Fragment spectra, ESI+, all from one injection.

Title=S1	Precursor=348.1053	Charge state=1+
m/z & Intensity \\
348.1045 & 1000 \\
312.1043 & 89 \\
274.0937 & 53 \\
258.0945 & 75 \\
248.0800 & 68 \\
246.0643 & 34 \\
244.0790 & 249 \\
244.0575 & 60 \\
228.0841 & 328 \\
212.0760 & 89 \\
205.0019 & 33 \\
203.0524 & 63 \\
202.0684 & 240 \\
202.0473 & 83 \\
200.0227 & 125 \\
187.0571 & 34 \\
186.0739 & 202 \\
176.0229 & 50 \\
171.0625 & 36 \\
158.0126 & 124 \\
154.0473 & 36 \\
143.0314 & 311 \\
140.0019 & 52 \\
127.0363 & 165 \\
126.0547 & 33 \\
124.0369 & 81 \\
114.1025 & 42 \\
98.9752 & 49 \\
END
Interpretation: Best ion formula, uncertain: C12H23KNO8+. This ion alone may not settle the call. Elutes at 18 s.

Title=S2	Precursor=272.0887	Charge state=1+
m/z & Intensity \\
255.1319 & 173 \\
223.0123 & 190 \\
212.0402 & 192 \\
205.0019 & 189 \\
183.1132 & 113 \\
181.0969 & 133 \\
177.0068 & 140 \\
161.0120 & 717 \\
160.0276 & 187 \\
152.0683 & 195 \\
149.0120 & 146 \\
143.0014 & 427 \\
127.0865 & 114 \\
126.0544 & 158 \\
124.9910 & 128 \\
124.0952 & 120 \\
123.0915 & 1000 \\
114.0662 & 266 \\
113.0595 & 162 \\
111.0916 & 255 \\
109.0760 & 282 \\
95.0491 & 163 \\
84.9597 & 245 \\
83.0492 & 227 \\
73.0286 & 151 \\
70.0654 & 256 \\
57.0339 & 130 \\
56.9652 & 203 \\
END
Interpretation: Best ion formula, uncertain: C10H19KNO5+. This ion alone may not settle the call. Elutes at 19 s.

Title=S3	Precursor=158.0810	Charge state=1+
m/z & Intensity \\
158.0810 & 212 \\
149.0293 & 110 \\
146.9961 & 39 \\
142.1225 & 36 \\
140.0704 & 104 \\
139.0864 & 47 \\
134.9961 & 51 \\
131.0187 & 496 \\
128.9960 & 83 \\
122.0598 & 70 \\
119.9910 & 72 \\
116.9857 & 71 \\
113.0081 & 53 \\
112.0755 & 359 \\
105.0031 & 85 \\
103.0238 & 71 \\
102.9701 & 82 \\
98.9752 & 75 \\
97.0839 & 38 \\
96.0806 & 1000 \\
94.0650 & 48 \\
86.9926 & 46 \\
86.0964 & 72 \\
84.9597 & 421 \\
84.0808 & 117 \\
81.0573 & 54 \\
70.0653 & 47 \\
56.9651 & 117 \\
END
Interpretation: C7H12NO3+; most likely C7H11NO3 as [M+H]+. No structure assigned. Estimated probability 0.80. Elutes at 20 s.
Fragment ions: 70.0653 C4H8N+ | 84.0808 C5H10N+ | 86.0964 C5H12N+ | 94.0650 C6H8N+ | 96.0806 C6H10N+ | 112.0755 C6H10NO+ | 122.0598 C7H8NO+ | 140.0704 C7H10NO2+ | 158.0810 precursor

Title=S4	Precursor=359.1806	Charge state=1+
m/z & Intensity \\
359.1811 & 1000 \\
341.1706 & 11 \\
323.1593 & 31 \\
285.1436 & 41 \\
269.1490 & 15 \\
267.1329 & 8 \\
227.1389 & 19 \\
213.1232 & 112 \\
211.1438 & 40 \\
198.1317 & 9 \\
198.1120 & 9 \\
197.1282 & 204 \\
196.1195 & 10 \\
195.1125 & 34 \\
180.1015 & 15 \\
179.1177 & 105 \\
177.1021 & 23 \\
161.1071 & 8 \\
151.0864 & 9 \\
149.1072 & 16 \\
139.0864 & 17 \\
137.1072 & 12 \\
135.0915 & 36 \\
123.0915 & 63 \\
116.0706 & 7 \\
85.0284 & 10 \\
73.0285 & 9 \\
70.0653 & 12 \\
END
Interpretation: C16H27N2O7+; most likely C16H26N2O7 as [M+H]+. No structure assigned. Estimated probability 0.84. Elutes at 22 s.
Fragment ions: 70.0653 C4H8N+ | 73.0285 C3H5O2+ | 85.0284 C4H5O2+ | 123.0915 C7H11N2+ | 135.0915 C8H11N2+ | 137.1072 C8H13N2+ | 139.0864 C7H11N2O+ | 149.1072 C9H13N2+ | 151.0864 C8H11N2O+ | 177.1021 C10H13N2O+ | 179.1177 C10H15N2O+ | 180.1015 C10H14NO2+ | 195.1125 C10H15N2O2+ | 197.1282 C10H17N2O2+ | 198.1120 C10H16NO3+ | 211.1438 C11H19N2O2+ | 213.1232 C10H17N2O3+ | 227.1389 C11H19N2O3+ | 269.1490 C13H21N2O4+ | 285.1436 C13H21N2O5+ | 323.1593 C16H23N2O5+ | 341.1706 C16H25N2O6+ | 359.1811 precursor

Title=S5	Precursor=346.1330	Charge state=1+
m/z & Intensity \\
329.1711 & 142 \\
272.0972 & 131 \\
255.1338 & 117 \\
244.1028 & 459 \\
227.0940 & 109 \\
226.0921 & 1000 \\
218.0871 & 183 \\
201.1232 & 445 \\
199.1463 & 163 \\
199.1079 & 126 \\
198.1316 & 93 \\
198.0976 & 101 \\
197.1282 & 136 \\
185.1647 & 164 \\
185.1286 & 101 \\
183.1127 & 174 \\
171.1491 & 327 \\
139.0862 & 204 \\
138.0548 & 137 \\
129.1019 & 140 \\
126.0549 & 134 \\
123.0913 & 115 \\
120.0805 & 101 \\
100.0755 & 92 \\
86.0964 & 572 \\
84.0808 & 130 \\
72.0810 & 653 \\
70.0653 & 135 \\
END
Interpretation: By mass alone: 123.0913 C7H11N2+, 120.0805 C8H10N+, 86.0964 C5H12N+, 84.0808 C5H10N+, 72.0810 C4H10N+, 70.0653 C4H8N+. Often a marker: 86.0964 (leucine or isoleucine immonium); isomers are possible. Formula: undetermined. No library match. Elutes at 28 s.

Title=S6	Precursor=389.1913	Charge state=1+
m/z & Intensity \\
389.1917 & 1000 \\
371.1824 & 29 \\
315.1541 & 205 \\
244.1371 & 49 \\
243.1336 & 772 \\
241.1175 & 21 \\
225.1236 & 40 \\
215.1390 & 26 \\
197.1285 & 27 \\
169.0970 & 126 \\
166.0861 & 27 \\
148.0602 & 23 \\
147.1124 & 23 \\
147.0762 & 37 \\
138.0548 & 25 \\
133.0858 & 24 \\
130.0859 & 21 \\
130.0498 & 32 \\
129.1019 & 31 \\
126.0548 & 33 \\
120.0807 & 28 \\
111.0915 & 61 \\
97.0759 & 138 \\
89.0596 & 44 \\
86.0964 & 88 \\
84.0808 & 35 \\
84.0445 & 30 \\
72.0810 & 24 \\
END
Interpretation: Best ion formula, uncertain: C17H29N2O8+. Estimated probability 0.57. Elutes at 28 s.
Fragment ions: 84.0808 C5H10N+ | 86.0964 C5H12N+ | 89.0596 C4H9O2+ | 97.0759 C5H9N2+ | 111.0915 C6H11N2+ | 126.0548 C6H8NO2+ | 129.1019 C6H13N2O+ | 130.0498 C5H8NO3+ | 147.0762 C5H11N2O3+ | 169.0970 C8H13N2O2+ | 225.1236 C11H17N2O3+ | 243.1336 C11H19N2O4+ | 315.1541 C14H23N2O6+ | 389.1917 precursor

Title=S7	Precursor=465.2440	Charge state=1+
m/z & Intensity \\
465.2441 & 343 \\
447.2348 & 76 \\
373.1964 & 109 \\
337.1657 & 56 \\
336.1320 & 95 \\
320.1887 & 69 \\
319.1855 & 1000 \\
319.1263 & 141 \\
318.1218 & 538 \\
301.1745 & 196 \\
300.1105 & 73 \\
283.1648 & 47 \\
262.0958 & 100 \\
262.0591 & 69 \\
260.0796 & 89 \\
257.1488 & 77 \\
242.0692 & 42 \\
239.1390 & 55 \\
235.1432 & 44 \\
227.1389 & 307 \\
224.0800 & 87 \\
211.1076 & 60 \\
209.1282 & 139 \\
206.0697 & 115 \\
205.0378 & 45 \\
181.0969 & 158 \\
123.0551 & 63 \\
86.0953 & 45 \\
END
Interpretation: Mass differences fit C6H10O4 to 319.1855. Formula: undetermined. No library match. Elutes at 29 s.

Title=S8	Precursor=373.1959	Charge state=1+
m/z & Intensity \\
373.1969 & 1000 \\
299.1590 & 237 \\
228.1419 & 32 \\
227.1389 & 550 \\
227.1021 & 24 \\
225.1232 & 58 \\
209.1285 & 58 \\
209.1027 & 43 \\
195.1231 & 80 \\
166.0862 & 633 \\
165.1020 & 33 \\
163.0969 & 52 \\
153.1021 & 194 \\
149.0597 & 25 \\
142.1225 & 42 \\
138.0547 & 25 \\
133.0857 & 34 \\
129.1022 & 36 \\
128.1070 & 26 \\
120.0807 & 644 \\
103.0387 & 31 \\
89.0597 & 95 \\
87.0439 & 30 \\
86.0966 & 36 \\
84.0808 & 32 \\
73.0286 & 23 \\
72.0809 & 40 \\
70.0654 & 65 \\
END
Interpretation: Mass differences fit C6H10O4 to 227.1389. Ranked ion formulas (unconfirmed): C17H29N2O7+, score 0.70. If right, neutral C17H28N2O7, [M+H]+. If C17H29N2O7+: assigned ions: 299.1590 C14H23N2O5+, 227.1389 C11H19N2O3+, 225.1232 C11H17N2O3+, 209.1285 C11H17N2O2+, 209.1027 C8H17O6+, 195.1231 C8H19O5+, 166.0862 C9H12NO2+, 165.1020 C9H13N2O+, 163.0969 C7H15O4+, 153.1021 C8H13N2O+, 142.1225 C8H16NO+, 129.1022 C6H13N2O+, 128.1070 C7H14NO+, 120.0807 C8H10N+, 103.0387 C4H7O3+, 89.0597 C4H9O2+, 87.0439 C4H7O2+, 86.0966 C5H12N+, 84.0808 C5H10N+, 72.0809 C4H10N+, 70.0654 C4H8N+. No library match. Elutes at 29 s.

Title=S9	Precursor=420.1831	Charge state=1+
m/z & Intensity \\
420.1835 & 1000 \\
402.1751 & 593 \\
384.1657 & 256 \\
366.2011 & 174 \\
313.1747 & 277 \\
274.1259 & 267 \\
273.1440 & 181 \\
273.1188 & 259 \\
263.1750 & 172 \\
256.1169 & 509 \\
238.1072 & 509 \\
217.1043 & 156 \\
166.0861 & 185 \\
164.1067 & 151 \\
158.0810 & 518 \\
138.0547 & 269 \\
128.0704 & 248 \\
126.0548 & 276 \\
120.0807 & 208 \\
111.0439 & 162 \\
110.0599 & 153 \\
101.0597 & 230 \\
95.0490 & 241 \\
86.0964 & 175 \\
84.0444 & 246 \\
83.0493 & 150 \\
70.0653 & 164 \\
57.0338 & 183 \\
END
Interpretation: Mass differences fit C6H10O4 to 274.1259, C8H13NO5 to 217.1043. Ranked ion formulas (unconfirmed): C18H30NO10+, score 0.65. If C18H30NO10+: main product ions: 402.1751 C18H28NO9+, 384.1657 C18H26NO8+, 273.1188 C9H21O9+, 256.1169 C12H18NO5+, 238.1072 C12H16NO4+, 166.0861 C9H12NO2+, 164.1067 C10H14NO+, 158.0810 C7H12NO3+, 138.0547 C7H8NO2+, 128.0704 C6H10NO2+, 126.0548 C6H8NO2+, 120.0807 C8H10N+, 111.0439 C6H7O2+, 110.0599 C6H8NO+, 101.0597 C5H9O2+, 95.0490 C6H7O+, 86.0964 C5H12N+, 84.0444 C4H6NO+, 83.0493 C5H7O+, 70.0653 C4H8N+, 57.0338 C3H5O+. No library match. Elutes at 32 s.

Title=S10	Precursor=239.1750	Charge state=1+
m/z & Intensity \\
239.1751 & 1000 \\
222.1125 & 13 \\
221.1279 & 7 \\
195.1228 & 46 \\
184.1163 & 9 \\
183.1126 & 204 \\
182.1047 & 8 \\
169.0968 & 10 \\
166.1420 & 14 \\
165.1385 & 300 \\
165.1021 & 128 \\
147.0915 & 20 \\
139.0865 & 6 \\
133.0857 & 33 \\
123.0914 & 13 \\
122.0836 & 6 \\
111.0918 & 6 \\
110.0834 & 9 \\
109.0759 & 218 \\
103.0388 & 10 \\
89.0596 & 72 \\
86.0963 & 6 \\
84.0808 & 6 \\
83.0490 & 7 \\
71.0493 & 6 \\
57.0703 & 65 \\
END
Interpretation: Mass differences fit C4H8 to 183.1126. By mass alone: 165.1385 C10H17N2+, 109.0759 C6H9N2+, 89.0596 C4H9O2+, 57.0703 C4H9+. Often a marker: 89.0596 (polyethylene glycol unit); isomers are possible. Formula: undetermined. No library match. Elutes at 33 s.

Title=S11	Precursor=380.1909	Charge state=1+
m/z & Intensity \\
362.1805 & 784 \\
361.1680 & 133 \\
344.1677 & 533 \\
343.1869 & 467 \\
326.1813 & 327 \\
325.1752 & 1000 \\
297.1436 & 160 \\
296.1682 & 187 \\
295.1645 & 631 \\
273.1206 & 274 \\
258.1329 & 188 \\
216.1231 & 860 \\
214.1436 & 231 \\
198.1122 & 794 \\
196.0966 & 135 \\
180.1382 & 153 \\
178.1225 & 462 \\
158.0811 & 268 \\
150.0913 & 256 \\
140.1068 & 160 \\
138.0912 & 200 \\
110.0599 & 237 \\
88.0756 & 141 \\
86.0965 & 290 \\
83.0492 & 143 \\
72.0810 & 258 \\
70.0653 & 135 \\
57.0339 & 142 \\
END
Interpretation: Mass differences fit H2O to 362.1805. By mass alone: 88.0756 C4H10NO+, 86.0965 C5H12N+, 83.0492 C5H7O+, 72.0810 C4H10N+, 70.0653 C4H8N+, 57.0339 C3H5O+. Often a marker: 86.0965 (leucine or isoleucine immonium); isomers are possible. Formula: undetermined. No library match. Elutes at 34 s.

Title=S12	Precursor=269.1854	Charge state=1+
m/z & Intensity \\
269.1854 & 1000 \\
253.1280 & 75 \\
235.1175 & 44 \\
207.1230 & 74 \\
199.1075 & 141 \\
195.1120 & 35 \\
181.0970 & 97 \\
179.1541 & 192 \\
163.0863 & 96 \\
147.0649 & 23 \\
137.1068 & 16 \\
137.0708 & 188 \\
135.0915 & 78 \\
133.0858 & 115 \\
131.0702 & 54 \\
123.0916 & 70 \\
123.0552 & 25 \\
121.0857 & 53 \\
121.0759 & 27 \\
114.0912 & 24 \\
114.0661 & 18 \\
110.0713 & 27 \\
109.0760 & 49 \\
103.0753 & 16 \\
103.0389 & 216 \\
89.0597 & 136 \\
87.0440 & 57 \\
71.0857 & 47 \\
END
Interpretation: By mass alone: 137.1068 C8H13N2+, 135.0915 C8H11N2+, 123.0916 C7H11N2+, 121.0857 C5H13O3+, 121.0759 C7H9N2+, 109.0760 C6H9N2+, 103.0389 C4H7O3+, 89.0597 C4H9O2+, 87.0440 C4H7O2+, 71.0857 C5H11+. Often a marker: 89.0597 (polyethylene glycol unit); isomers are possible. Ranked ion formulas (unconfirmed): C14H25N2O3+, score 0.28. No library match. Elutes at 35 s.

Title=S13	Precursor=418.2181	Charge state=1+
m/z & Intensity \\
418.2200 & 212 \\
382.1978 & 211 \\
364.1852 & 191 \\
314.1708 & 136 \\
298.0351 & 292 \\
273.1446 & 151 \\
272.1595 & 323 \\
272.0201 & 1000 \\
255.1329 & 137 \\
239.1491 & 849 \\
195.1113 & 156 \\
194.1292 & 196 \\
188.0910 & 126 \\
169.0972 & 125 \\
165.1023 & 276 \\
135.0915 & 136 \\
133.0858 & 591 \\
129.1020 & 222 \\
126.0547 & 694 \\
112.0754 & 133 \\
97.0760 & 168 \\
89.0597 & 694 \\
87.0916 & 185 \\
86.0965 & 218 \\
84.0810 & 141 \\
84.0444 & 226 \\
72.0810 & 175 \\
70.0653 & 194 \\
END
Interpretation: Mass differences fit 2 H2O to 382.1978, C6H10O4 to 272.1595. By mass alone: 165.1023 C9H13N2O+, 135.0915 C8H11N2+, 97.0760 C5H9N2+, 89.0597 C4H9O2+, 87.0916 C4H11N2+, 86.0965 C5H12N+, 84.0810 C5H10N+, 84.0444 C4H6NO+, 72.0810 C4H10N+, 70.0653 C4H8N+. Often a marker: 89.0597 (polyethylene glycol unit), 86.0965 (leucine or isoleucine immonium), 84.0444 (glutamate or glutamine fragment); isomers are possible. Formula: undetermined. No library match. Elutes at 39 s.

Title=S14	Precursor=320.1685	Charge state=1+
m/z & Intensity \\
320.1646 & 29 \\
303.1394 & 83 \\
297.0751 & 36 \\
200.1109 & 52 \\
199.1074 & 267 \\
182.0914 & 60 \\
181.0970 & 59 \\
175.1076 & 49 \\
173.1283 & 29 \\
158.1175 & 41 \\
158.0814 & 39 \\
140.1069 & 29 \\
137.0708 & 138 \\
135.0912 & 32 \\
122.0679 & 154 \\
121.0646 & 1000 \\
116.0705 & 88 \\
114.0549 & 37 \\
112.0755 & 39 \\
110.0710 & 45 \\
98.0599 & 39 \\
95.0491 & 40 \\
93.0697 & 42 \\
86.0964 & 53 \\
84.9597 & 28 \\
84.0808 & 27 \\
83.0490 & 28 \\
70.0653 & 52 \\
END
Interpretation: Best ion formula, uncertain: C14H26NO7+. A better scan would help confirm this. Estimated probability 0.79. Elutes at 40 s.
Fragment ions: 70.0653 C4H8N+ | 86.0964 C5H12N+ | 93.0697 C7H9+ | 95.0491 C6H7O+ | 116.0705 C5H10NO2+ | 121.0646 C8H9O+ | 158.1175 C8H16NO2+

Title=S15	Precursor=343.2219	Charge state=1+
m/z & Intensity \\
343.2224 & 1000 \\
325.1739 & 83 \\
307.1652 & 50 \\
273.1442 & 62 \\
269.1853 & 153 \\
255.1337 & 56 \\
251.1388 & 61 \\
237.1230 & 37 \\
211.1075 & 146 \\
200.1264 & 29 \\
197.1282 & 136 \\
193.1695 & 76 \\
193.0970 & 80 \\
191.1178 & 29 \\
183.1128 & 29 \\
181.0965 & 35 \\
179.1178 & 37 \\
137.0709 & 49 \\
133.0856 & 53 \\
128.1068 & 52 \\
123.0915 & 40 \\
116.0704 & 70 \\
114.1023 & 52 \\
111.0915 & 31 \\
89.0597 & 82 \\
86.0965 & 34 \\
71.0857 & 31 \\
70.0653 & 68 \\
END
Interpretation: Best ion formula, uncertain: C17H31N2O5+. Estimated probability 0.57. Elutes at 40 s.
Fragment ions: 70.0653 C4H8N+ | 71.0857 C5H11+ | 86.0965 C5H12N+ | 111.0915 C6H11N2+ | 116.0704 C5H10NO2+ | 123.0915 C7H11N2+ | 128.1068 C7H14NO+ | 137.0709 C7H9N2O+ | 179.1178 C10H15N2O+ | 181.0965 C9H13N2O2+ | 183.1128 C9H15N2O2+ | 193.1695 C12H21N2+ | 197.1282 C10H17N2O2+ | 211.1075 C10H15N2O3+ | 255.1337 C12H19N2O4+ | 269.1853 C14H25N2O3+ | 273.1442 C12H21N2O5+ | 343.2224 precursor

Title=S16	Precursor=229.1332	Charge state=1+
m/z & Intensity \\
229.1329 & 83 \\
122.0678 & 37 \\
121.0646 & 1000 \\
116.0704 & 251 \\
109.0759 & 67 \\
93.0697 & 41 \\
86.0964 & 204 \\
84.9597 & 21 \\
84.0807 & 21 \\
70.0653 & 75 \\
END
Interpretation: C14H17N2O+; most likely C14H16N2O as [M+H]+. No structure assigned. Estimated probability 0.75. Elutes at 41 s.
Fragment ions: 70.0653 C4H8N+ | 86.0964 C5H12N+ | 93.0697 C7H9+ | 109.0759 C6H9N2+ | 121.0646 C8H9O+ | 229.1329 precursor

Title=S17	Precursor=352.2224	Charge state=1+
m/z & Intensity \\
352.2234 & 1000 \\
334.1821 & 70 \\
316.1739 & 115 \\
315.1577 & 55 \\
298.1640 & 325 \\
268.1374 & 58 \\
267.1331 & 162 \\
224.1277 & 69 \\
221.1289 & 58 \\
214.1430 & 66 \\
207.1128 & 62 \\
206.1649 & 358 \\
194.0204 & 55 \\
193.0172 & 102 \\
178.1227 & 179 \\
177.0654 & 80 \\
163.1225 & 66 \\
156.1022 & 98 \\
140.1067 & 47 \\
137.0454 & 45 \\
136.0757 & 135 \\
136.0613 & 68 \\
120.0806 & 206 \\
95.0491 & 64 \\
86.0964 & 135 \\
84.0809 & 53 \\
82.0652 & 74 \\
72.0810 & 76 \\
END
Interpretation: Best ion formula, uncertain: C18H30N3O4+. This spectrum alone may not be enough to confirm it. Estimated probability 0.57. Elutes at 48 s.
Candidates for C18H29N3O4 [M+H]+, with the chance of each: CC(=O)NCCCCNCCCNC(=O)CCc1ccc(O)c(O)c1 (in silico) (0.08) | CC(=O)NCCCNCCCCNC(=O)CCc1ccc(O)c(O)c1 (in silico) (0.03) | not listed (0.89)
Fragment ions: 72.0810 C4H10N+ | 82.0652 C5H8N+ | 84.0809 C5H10N+ | 86.0964 C5H12N+ | 95.0491 C6H7O+ | 120.0806 C8H10N+ | 136.0613 C4H10NO4+ | 136.0757 C8H10NO+ | 140.1067 C8H14NO+ | 156.1022 C8H14NO2+ | 163.1225 C10H15N2+ | 177.0654 C9H9N2O2+ | 178.1227 C11H16NO+ | 206.1649 C12H20N3+ | 207.1128 C11H15N2O2+ | 214.1430 C11H20NO3+ | 221.1289 C12H17N2O2+ | 224.1277 C12H18NO3+ | 267.1331 C13H19N2O4+ | 352.2234 precursor

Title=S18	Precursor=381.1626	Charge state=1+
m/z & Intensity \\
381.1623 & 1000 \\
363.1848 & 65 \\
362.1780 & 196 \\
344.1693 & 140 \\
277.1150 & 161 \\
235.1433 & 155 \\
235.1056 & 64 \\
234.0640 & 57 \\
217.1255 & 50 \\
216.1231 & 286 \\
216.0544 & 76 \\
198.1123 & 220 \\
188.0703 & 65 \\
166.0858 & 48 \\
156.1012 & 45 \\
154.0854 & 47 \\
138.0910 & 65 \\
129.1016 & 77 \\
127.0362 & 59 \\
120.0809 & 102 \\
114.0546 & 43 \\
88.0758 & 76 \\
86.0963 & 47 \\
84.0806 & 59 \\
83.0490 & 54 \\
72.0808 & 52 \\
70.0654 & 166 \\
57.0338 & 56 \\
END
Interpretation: Mass differences fit C6H10O4 to 235.1056. By mass alone: 120.0809 C8H10N+, 114.0546 C5H8NO2+, 88.0758 C4H10NO+, 86.0963 C5H12N+, 84.0806 C5H10N+, 72.0808 C4H10N+, 70.0654 C4H8N+, 57.0338 C3H5O+. Often a marker: 120.0809 (phenylalanine immonium), 86.0963 (leucine or isoleucine immonium), 84.0806 (lysine or pipecolate immonium); isomers are possible. Formula: undetermined. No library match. Elutes at 53 s.

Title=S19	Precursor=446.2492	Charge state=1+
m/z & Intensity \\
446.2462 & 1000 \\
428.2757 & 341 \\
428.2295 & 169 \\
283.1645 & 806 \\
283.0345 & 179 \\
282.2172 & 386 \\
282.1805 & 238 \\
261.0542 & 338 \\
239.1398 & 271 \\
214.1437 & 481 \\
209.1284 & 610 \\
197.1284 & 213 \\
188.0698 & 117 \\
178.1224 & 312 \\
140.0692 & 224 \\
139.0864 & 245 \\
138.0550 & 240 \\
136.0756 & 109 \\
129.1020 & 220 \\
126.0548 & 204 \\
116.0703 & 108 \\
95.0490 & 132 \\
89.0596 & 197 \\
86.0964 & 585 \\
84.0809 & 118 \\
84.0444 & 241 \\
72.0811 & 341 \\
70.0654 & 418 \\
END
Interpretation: By mass alone: 138.0550 C7H8NO2+, 116.0703 C5H10NO2+, 89.0596 C4H9O2+, 86.0964 C5H12N+, 84.0809 C5H10N+, 84.0444 C4H6NO+, 72.0811 C4H10N+, 70.0654 C4H8N+. Often a marker: 89.0596 (polyethylene glycol unit), 86.0964 (leucine or isoleucine immonium), 84.0444 (glutamate or glutamine fragment); isomers are possible. Formula: undetermined. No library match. Elutes at 54 s.

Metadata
Sample origin: Homo sapiens
Acquired on: Q Exactive
Study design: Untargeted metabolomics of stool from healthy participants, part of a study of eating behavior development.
Run details: material: stool; method: C18 RP-UHPLC, Q Exactive, positive mode; extract: ethanol-water (9:1); clinical group: healthy
Project: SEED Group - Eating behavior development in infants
